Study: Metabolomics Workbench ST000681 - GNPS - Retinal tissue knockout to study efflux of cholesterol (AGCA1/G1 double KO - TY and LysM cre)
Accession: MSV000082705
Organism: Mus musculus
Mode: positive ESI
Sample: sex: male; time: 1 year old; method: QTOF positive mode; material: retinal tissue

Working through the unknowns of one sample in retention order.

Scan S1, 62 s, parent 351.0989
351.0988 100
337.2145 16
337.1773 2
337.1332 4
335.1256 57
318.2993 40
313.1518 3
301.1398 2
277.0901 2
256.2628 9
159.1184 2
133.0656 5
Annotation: Ion formula C19H20KO4+; adduct and structure open. Another ion of the same compound would help confirm this. Much of the strong signal is not assigned to this ion.

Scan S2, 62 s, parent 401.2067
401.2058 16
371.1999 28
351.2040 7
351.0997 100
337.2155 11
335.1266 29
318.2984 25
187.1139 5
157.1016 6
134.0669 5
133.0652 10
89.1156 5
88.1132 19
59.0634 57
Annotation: Neutral losses: CH2O to 371.1999. Fragments with one fitting formula: 157.1016 C12H13+, 88.1132 C5H14N+.

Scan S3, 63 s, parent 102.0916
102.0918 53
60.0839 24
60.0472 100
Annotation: Tentative composition C5H12NO+. Much of the strong signal is not assigned to this ion.

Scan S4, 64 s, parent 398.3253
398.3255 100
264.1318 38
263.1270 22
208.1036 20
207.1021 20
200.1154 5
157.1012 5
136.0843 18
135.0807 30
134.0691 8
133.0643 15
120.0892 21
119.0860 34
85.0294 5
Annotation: Tentative composition C23H44NO4+.

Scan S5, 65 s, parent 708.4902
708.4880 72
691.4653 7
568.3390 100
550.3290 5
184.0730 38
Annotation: Tentative formulas, best first: C42H66N3O6+ (100% of fragment height).

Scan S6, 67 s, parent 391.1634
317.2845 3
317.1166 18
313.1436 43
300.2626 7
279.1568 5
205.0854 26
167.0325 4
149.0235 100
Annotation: Likely Carmoterol, COc1ccc(CC(C)NCC(O)c2ccc(O)c3[nH]c(=O)ccc23)cc1 (C21H24N2O4, [M+Na]+).
Peak formulas, by exact mass: 167.0325 = C6H8NaO4+; 149.0235 = C8H5O3+
Chance of each structure for C21H24N2O4 [M+Na]+: Carmoterol, COc1ccc(CC(C)NCC(O)c2ccc(O)c3[nH]c(=O)ccc23)cc1 0.71; something else 0.29

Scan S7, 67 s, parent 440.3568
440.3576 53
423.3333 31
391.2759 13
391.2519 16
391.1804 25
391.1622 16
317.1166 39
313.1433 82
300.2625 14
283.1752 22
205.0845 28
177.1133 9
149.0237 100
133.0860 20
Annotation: Ion C22H50NO7+, likely [M+NH4]+ of C22H46O7; structure open.

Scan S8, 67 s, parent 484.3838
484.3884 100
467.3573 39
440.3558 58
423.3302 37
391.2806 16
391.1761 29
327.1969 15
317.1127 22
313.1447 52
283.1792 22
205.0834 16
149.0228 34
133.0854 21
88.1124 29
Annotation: Neutral losses: NH3 to 467.3573. Fragments with one fitting formula: 88.1124 C5H14N+.

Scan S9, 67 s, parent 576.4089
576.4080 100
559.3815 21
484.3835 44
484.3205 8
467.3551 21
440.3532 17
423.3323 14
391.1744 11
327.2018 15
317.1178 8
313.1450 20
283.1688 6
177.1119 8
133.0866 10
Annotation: Tentative composition C30H58NO9+. This spectrum alone may not be enough to confirm it.

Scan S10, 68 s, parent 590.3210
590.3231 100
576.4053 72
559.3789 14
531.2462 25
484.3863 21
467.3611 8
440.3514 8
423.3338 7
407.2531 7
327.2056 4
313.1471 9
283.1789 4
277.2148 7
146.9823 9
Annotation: Tentative composition C30H50NNaO7P+. A better scan would help confirm this.

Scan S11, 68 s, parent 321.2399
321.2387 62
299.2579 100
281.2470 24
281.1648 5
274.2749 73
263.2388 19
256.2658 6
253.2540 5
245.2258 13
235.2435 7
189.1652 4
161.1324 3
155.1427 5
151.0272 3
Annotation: Ion formula C18H34NaO3+; adduct and structure open. Another ion of the same compound would help confirm this. Much of the strong signal is not assigned to this ion.

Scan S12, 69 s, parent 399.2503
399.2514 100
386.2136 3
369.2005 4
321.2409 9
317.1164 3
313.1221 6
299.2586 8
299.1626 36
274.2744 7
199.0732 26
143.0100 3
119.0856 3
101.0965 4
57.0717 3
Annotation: [M+H]+ of C18H39O7P; best candidate, uncertain: Tri(butoxyethyl)phosphate, CCCCOCCOP(=O)(OCCOCCCC)OCCOCCCC. Likely class: Organic phosphoric acids and derivatives.
Peak formulas, by exact mass: 399.2514 = precursor; 299.2586 = C18H35O3+; 299.1626 = C12H28O6P+; 199.0732 = C6H16O5P+; 143.0100 = C2H8O5P+; 119.0856 = C9H11+; 101.0965 = C6H13O+
Chance of each structure for C18H39O7P [M+H]+: Tri(butoxyethyl)phosphate, CCCCOCCOP(=O)(OCCOCCCC)OCCOCCCC 0.72; tris[1-(2-methylpropoxy)ethyl] phosphate, CC(C)COC(C)OP(=O)(OC(C)OCC(C)C)OC(C)OCC(C)C 0.08; something else 0.20

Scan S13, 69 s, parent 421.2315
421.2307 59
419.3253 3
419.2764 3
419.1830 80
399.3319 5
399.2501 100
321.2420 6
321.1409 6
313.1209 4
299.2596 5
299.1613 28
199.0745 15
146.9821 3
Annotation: Tentative composition C18H39NaO7P+. Another ion of the same compound would help confirm this. Much of the strong signal is not assigned to this ion.

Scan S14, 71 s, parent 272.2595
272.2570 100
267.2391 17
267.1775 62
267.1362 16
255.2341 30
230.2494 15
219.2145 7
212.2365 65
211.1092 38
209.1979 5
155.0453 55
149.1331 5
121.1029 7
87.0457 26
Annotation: Ion C16H34NO2+, likely [M+H]+ of C16H33NO2; structure open.

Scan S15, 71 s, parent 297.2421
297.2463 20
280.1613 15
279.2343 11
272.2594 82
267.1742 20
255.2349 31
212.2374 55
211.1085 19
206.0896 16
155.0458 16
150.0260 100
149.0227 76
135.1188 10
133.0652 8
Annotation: Tentative composition C18H33O3+. Much of the strong signal is not assigned to this ion.
